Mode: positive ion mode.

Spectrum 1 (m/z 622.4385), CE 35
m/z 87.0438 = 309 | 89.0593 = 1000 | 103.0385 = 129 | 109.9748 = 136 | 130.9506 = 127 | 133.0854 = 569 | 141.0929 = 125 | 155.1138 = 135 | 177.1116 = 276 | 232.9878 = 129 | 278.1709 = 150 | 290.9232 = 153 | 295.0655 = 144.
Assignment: No formula scored well. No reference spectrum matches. The spectrum may be mixed. RT = 0.5 min

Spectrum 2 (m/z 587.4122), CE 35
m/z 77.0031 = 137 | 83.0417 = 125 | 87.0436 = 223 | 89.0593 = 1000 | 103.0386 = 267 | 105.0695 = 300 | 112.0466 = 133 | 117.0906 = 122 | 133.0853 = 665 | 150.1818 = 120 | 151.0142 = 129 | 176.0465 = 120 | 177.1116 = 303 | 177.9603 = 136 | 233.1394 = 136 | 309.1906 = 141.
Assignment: No formula scored well. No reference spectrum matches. The spectrum may be mixed. RT = 2.1 min

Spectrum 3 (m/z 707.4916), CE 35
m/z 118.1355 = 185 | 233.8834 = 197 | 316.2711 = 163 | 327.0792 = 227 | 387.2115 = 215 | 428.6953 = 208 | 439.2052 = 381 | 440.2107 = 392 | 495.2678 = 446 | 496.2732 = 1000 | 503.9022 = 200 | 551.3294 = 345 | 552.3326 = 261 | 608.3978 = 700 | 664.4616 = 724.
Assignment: Tentative formulas, best first: C50H63N2O+ 0.08. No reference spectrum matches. RT = 1.6 min

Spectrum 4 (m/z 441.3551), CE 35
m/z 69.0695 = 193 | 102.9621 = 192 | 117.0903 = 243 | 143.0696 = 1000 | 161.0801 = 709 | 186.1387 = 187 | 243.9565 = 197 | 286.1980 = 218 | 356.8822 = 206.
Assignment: No formula scored well. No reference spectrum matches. RT = 1.7 min

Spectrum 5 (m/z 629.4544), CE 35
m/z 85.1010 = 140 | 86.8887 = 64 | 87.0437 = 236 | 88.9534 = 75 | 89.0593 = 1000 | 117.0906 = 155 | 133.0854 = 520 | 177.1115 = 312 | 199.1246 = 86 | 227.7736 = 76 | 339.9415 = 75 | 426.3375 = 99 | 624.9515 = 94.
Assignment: No formula scored well. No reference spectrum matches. The spectrum may be mixed. RT = 1.9 min

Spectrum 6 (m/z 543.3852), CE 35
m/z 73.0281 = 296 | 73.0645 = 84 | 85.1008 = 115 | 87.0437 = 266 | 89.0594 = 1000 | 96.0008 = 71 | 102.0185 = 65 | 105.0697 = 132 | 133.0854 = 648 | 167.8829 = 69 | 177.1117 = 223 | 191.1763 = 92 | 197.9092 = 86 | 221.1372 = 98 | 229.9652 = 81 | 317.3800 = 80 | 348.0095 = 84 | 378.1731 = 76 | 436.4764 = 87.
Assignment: Tentative formulas, best first: C28H56NaO8+ 0.46. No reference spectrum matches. The spectrum may be mixed. RT = 2.0 min

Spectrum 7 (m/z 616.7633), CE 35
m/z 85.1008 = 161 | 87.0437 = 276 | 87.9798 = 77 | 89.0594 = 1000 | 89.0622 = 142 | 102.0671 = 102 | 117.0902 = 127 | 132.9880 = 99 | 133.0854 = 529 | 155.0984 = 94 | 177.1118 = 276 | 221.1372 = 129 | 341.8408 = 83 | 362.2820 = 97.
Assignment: No formula scored well. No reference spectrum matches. RT = 2.1 min

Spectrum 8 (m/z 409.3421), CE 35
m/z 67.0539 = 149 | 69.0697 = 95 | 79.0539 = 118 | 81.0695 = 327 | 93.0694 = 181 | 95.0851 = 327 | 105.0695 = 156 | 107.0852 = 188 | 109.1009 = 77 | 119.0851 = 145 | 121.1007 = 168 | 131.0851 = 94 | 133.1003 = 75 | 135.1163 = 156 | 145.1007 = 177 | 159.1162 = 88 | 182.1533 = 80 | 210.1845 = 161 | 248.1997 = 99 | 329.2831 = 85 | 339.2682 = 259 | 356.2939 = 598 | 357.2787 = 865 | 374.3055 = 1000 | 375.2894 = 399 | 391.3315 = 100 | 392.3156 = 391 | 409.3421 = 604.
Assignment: Losses from the precursor: NH3 to 392.3156, H2O + NH3 to 374.3055. Ion formula probably C24H45N2O3+. (p = 0.81). RT = 1.9 min

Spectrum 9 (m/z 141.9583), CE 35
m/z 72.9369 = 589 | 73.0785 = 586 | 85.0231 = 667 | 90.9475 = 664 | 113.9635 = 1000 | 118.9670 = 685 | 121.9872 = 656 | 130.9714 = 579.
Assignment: Reads as inorganic or metal-containing ion. (p = 0.65). RT = 0.1 min

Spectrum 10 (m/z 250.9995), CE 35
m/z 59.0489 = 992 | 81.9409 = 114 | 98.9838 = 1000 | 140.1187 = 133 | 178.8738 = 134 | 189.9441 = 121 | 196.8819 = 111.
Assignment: [M+H]+ of C6H13Cl2O4P, probably Bis-(1-chloro-2-propyl) phosphate, CC(CCl)OP(=O)(O)OC(C)CCl. (p = 0.70) The spectrum may be mixed. RT = 1.5 min.
Possible structures for C6H13Cl2O4P [M+H]+ (probability): 70% Bis-(1-chloro-2-propyl) phosphate, CC(CCl)OP(=O)(O)OC(C)CCl; 30% other

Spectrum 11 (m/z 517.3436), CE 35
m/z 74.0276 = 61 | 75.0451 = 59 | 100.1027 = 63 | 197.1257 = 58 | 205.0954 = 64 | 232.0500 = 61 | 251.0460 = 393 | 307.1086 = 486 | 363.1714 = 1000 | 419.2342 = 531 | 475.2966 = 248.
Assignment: Losses from the precursor: C3H6 to 475.2966. Ion formula probably C31H50O4P+. (p = 0.59). RT = 1.7 min.
Possible structures for C31H49O4P [M+H]+ (probability): 12% CC(C)OP(=O)(Oc1ccc(C(C)(C)C)cc1C(C)(C)C)Oc1ccc(C(C)(C)C)cc1C(C)(C)C (in silico); 88% other

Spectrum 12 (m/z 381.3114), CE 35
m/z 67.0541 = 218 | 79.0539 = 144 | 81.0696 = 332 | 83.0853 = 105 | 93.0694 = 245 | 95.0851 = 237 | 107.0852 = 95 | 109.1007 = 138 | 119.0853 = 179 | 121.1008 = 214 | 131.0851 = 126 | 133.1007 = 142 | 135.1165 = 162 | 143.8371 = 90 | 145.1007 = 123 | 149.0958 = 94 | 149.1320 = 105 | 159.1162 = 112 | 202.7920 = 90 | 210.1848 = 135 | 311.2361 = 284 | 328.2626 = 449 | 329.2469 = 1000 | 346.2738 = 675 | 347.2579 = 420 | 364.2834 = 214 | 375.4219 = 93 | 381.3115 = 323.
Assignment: Losses from the precursor: NH3 to 364.2834, H2O + NH3 to 346.2738. Tentative formulas, best first: C22H41N2O3+ 0.58. The first would be C22H40N2O3 as [M+H]+. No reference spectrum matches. RT = 2.0 min

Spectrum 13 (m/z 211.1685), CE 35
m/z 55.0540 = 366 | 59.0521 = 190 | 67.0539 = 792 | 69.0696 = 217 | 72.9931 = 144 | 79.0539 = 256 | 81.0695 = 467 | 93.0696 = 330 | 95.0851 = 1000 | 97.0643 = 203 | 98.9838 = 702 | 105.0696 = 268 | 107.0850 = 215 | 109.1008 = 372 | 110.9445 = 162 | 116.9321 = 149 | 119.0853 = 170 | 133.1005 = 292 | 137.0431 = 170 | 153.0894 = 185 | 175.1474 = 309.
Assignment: Losses from the precursor: 2 H2O to 175.1474. Tentatively the lipid FA 13:1;O (C13H24O3, [M+H-H2O]+). (p = 0.68). RT = 1.9 min

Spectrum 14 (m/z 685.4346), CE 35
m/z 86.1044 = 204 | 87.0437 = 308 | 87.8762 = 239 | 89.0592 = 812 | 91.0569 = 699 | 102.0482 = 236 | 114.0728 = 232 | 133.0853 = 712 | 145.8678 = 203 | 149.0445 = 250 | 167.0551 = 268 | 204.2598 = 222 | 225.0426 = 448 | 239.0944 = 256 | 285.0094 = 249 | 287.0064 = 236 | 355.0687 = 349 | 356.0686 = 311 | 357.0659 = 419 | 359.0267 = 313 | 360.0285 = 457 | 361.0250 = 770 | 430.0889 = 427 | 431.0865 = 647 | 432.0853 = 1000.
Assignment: The ion is C42H63NaO4P+. Another ion of the same compound would help confirm this. RT = 1.6 min

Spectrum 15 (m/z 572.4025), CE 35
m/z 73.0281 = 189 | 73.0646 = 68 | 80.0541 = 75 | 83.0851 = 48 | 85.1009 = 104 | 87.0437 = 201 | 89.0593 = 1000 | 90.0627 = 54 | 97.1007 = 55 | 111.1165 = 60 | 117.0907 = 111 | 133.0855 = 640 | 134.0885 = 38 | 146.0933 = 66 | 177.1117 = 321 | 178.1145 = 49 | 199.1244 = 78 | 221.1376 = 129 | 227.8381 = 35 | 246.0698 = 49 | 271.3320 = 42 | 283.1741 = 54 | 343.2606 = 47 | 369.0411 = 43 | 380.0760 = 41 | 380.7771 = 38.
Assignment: No formula scored well. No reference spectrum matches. The spectrum may be mixed. RT = 2.0 min

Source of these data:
Sample origin: Homo sapiens
Acquired on: Obitrap ID-X Tribrid
This injection: method: HILIC, positive ESI, metabolomics; clinical group: deceased body donor; material: tibial bone; decomposition stage: Skeletonised; time: 790 days post-mortem
Project: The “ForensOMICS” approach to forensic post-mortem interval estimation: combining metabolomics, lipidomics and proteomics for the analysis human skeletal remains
